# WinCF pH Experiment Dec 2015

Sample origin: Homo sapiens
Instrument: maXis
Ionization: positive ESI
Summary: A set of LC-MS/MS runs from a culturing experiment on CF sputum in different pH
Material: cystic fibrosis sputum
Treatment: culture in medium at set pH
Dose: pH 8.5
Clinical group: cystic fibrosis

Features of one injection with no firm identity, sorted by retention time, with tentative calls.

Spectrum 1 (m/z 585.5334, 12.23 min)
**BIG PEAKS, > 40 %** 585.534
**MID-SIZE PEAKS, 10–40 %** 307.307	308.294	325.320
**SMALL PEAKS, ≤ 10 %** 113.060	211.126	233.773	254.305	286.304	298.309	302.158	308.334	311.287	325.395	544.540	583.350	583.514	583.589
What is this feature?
Tentative composition C38H69N2O2+.

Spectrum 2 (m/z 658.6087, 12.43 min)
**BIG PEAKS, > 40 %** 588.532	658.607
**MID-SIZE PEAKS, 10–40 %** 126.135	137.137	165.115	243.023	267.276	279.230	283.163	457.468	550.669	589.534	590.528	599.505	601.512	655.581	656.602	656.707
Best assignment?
Tentative composition C41H81NNaO3+. Another ion of the same compound would help confirm this. Some main peaks are unassigned, so the spectrum may be mixed.

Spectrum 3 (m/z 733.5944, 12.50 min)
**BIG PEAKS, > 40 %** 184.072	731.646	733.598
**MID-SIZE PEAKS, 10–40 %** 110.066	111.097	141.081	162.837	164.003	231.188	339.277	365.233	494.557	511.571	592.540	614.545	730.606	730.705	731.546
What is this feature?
No confident match or formula.

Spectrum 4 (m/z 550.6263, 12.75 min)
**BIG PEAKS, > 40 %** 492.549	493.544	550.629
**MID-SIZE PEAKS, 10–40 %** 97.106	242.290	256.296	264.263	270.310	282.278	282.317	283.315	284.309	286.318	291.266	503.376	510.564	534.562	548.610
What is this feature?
Tentative composition C38H80N+. Some main peaks are unassigned, so the spectrum may be mixed.

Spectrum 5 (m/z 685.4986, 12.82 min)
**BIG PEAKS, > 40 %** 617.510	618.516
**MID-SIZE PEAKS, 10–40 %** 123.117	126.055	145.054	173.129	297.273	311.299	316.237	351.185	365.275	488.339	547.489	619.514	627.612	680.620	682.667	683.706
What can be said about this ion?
By mass alone: 126.055 C6H8NO2+, 123.117 C9H15+.

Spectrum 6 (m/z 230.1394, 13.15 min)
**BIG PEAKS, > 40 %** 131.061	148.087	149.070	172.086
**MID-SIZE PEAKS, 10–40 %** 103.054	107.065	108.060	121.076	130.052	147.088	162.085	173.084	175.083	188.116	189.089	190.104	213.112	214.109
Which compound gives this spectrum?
Tentative composition C12H16N5+. This spectrum alone may not be enough to confirm it.

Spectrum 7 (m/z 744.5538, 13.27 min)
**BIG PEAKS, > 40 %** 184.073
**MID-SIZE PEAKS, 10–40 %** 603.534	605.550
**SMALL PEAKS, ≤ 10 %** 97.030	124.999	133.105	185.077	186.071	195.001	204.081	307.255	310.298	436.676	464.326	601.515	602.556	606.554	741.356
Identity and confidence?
Tentative composition C41H79NO8P+. Likely class: Glycerophospholipids. Estimated probability 0.75.
Peaks: 124.999: C2H6O4P+ | 184.073: C5H15NO4P+ | 204.081: C15H10N+ | 601.515: C39H69O4+ | 603.534: C39H71O4+ | 605.550: C39H73O4+
